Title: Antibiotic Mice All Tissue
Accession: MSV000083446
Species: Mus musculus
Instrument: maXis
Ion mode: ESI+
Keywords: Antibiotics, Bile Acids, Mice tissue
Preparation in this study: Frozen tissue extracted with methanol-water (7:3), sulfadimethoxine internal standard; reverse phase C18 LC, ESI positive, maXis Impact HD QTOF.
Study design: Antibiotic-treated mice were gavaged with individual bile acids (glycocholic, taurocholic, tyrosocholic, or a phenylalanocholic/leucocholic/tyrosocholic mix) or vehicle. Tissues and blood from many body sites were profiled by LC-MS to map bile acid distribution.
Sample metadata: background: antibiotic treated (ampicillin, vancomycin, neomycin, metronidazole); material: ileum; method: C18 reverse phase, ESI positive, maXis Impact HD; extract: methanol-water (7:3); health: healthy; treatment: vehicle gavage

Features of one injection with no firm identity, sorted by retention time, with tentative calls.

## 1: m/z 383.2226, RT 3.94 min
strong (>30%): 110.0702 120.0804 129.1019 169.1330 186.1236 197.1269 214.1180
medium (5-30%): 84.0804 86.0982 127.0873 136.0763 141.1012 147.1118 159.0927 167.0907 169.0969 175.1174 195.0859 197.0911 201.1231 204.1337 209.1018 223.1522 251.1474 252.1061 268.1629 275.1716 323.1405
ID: Fragments with one fitting formula: 147.1118 C6H15N2O2+, 120.0804 C8H10N+, 110.0702 C5H8N3+, 84.0804 C5H10N+. No formula scored well. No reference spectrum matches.

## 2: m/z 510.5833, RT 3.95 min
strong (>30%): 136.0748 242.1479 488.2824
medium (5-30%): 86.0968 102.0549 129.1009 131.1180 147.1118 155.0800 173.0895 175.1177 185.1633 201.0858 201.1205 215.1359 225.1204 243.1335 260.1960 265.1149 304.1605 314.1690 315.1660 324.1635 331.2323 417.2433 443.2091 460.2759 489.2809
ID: Fragments with one fitting formula: 147.1118 C6H15N2O2+, 131.1180 C6H15N2O+, 102.0549 C4H8NO2+, 86.0968 C5H12N+. No formula scored well. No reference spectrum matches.

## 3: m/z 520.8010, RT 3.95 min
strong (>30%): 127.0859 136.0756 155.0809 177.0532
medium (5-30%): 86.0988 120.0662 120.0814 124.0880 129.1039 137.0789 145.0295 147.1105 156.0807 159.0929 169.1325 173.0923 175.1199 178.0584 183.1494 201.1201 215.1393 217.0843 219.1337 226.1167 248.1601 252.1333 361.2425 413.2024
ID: Fragments with one fitting formula: 156.0807 C11H10N+, 136.0756 C8H10NO+, 120.0814 C8H10N+. No formula scored well. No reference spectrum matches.

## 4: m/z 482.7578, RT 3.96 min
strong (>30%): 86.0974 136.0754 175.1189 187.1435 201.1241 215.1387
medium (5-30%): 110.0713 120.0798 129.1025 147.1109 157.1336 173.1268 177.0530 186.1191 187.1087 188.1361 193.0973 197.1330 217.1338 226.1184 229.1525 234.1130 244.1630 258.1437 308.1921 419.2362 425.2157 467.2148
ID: Fragments with one fitting formula: 157.1336 C8H17N2O+, 129.1025 C6H13N2O+, 120.0798 C8H10N+. No formula scored well. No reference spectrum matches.

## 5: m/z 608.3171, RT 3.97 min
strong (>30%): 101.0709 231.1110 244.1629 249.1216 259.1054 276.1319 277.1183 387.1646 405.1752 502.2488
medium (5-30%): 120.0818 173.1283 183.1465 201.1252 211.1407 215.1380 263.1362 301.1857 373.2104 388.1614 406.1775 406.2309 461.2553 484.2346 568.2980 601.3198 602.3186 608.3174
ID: Fragments with one fitting formula: 101.0709 C4H9N2O+. No formula scored well. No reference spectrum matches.

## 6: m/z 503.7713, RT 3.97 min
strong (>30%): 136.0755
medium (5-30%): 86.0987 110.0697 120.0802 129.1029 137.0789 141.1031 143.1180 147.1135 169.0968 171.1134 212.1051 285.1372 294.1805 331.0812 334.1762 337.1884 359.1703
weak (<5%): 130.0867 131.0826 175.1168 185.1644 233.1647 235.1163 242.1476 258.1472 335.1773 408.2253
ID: Fragments with one fitting formula: 143.1180 C7H15N2O+, 136.0755 C8H10NO+, 120.0802 C8H10N+. No formula scored well. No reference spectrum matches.

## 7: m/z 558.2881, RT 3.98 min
strong (>30%): 86.0975 104.0540 127.0871 [C6H11N2O+] 129.1036 136.0760 [C8H10NO+] 155.0813 [C7H11N2O2+] 160.0789 173.1271 [C8H17N2O2+] 187.1443 191.1028 201.1249 [C12H18NaO+] 205.1008 [C16H13+] 215.1372 217.0815 233.0963 [C17H13O+] 240.0977 272.1065 [C19H14NO+] 272.1703 [C11H22N5O3+] 280.1104 413.7318 414.2346 533.2822
medium (5-30%): 120.0804 [C8H10N+] 147.1130 229.1552 251.1501 386.2190 442.2396 [C21H33N5NaO4+ (C5H8O3 lost)]
ID: Best ion formula, uncertain: C26H41N5NaO7+. This spectrum alone may not be enough to confirm it.

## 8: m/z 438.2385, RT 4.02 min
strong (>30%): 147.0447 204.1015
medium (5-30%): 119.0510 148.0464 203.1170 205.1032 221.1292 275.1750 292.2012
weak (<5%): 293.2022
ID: Best ion formula, uncertain: C25H32N3O4+. This scan alone may not settle the call.

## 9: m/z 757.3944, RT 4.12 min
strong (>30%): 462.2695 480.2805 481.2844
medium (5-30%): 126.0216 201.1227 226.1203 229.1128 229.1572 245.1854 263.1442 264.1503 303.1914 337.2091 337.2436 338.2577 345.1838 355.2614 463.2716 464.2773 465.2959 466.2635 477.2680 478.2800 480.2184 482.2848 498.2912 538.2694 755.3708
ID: No formula scored well. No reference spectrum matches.

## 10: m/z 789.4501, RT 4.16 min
strong (>30%): 120.0810 [C8H10N+] 298.1739 [C14H24N3O4+] 397.2430 462.2714 463.2637 472.2780 480.2774 619.3410
medium (5-30%): 126.0217 185.0907 [C8H13N2O3+] 229.1561 [C14H19N3+•] 270.1797 [C13H24N3O3+] 280.1712 [C8H22N7O4+] 318.1791 [C17H24N3O3+] 319.1795 [C21H23N2O+] 337.2477 [C19H33N2O3+] 473.2708 481.2886 482.2718 500.2271 [C27H34NO8+] 502.2845 538.2856 539.2971 587.3475 597.3352 615.3571 620.3453 714.4094 [C37H56N5O9+ (CH5N3O lost)]
ID: C38H61N8O10+; most likely C38H60N8O10 as [M+H]+. No structure assigned. This scan alone may not settle the call.

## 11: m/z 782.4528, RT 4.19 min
strong (>30%): 480.2776 538.2839 [C28H44NO7S+]
medium (5-30%): 460.2555 462.2661 463.2665 478.2610 481.2763 [C26H41O8+] 482.2729 [C25H40NO8+] 496.2747 [C22H42NO11+] 498.2874 499.2891 514.2802 516.3033 532.2982 533.3241 [C31H49O5S+] 536.2755 539.2853 540.2816
weak (<5%): 126.0215 [C2H8NO3S+] 337.2463 338.2599 500.2735 517.2964 520.2681 531.2801 533.2777
ID: Best ion formula, uncertain: C41H68NO11S+. This scan alone may not settle the call.
Candidates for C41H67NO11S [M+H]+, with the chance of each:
- CC(CCC(=O)NCCS(=O)(=O)O)C1CCC2C3C(OC4OC5OC6(C)CCC7C(C)CCC(C4C)C57OO6)CC4CC(O)CCC4(C)C3CC(O)C12C 0.09
- CC(CCC(=O)NCCS(=O)(=O)O)C1CCC2C3C(O)CC4CC(OC5OC6OC7(C)CCC8C(C)CCC(C5C)C68OO7)CCC4(C)C3CC(O)C12C 0.09
- CC(CCC(=O)NCCS(=O)(=O)O)C1CCC2C3C(O)C(O)C4CC(OC5OC6OC7(C)CCC8C(C)CCC(C5C)C68OO7)CCC4(C)C3CCC12C 0.07
- not listed 0.75

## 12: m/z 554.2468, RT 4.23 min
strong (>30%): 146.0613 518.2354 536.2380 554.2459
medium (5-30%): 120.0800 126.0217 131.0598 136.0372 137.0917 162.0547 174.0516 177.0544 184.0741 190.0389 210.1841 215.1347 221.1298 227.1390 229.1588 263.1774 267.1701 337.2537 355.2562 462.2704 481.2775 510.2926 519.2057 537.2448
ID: Mass differences fit H2O to 536.2380. Fragments with one fitting formula: 131.0598 C8H7N2+, 120.0800 C8H10N+. No formula scored well. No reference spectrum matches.

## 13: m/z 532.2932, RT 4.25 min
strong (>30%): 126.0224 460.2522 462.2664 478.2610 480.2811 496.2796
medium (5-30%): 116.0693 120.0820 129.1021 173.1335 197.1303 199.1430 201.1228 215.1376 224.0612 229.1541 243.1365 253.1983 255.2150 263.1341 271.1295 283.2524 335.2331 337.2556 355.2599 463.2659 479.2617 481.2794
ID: C26H46NO8S+; most likely C26H45NO8S as [M+H]+. No structure assigned.

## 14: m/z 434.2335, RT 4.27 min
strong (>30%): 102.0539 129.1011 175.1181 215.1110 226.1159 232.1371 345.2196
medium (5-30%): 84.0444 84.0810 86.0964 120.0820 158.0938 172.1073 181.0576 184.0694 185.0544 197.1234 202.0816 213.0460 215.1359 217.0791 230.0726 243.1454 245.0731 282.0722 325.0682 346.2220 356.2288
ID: Fragments with one fitting formula: 102.0539 C4H8NO2+, 86.0964 C5H12N+, 84.0810 C5H10N+, 84.0444 C4H6NO+. No formula scored well. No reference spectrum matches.

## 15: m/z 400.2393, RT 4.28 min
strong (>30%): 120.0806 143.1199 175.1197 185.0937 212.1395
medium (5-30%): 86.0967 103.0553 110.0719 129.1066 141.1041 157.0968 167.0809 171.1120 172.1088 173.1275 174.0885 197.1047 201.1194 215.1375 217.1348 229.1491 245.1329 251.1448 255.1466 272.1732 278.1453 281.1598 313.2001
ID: Fragments with one fitting formula: 120.0806 C8H10N+, 86.0967 C5H12N+. No formula scored well. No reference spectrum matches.

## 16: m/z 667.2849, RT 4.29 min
strong (>30%): 177.0557 [C13H7N+•]
medium (5-30%): 86.0952 [C5H12N+] 110.0702 120.0819 126.0149 136.0715 145.0291 159.0966 166.0614 [C9H10O3+•] 171.1097 175.1226 [C11H15N2+] 183.1493 [C10H19N2O+] 187.1082 [C8H15N2O3+] 204.1381 [C13H18NO+] 209.0800 [C11H13O4+] 215.1037 215.1366 226.1154 227.1025 [C10H15N2O4+] 229.1547 [C11H21N2O3+] 233.1658 235.1093 [C17H15O+] 237.1267 [C17H17O+] 243.1290 263.1391 [C14H19N2O3+] 265.1179 [C13H17N2O4+] 279.1024 [C21H13N+•] 294.1771
ID: Best ion formula, uncertain: C35H43N2O11+. This scan alone may not settle the call.

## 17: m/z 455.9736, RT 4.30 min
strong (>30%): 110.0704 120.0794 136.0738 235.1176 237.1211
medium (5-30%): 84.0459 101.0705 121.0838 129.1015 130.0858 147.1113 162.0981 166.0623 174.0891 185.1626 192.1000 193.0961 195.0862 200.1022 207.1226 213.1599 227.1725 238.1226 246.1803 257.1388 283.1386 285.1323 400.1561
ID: Fragments with one fitting formula: 147.1113 C6H15N2O2+, 110.0704 C5H8N3+, 101.0705 C4H9N2O+. No formula scored well. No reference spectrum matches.

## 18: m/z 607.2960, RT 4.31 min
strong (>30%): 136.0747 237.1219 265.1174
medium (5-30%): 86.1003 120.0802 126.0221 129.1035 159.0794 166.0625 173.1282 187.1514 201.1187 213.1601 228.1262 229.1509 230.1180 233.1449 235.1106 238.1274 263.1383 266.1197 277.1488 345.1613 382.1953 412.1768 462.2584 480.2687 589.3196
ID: Fragments with one fitting formula: 120.0802 C8H10N+. No formula scored well. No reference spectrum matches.

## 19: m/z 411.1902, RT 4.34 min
strong (>30%): 145.0291 147.0441 [C9H7O2+ coumaroyl acylium] 177.0537 [C10H9O3+ feruloyl acylium]
medium (5-30%): 117.0341 [C8H5O+] 119.0480 [C8H7O+] 146.0282 149.0588 [C9H9O2+] 178.0596
weak (<5%): 120.0824 148.0457 218.1144 225.1692
ID: Likely COc1cc(C=CC(=O)NCCCCNC(=O)C=Cc2ccc(O)cc2)ccc1O (C23H26N2O5, [M+H]+). Class: Cinnamic acids and derivatives.
Candidates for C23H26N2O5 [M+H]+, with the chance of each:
- COc1cc(C=CC(=O)NCCCCNC(=O)C=Cc2ccc(O)cc2)ccc1O 0.77
- not listed 0.23
